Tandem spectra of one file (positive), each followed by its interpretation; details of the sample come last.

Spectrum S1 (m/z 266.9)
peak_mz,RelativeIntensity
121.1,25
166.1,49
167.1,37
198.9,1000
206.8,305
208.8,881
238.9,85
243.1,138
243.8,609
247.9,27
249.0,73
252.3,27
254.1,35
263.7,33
Reads as inorganic or metal-containing ion. Retention 1.5 min.

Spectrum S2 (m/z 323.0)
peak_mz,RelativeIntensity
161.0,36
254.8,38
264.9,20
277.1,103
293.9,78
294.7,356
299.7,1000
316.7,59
Reads as inorganic or metal-containing ion. Retention 1.6 min.

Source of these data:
Organism or sample type: Okeania plumata
Instrument: LTQ Advantage Max spectrometer
Run details: method: LTQ Advantage Max; material: cyanobacteria
Data set: Cyanobacteria, Okeania plumata
Accession: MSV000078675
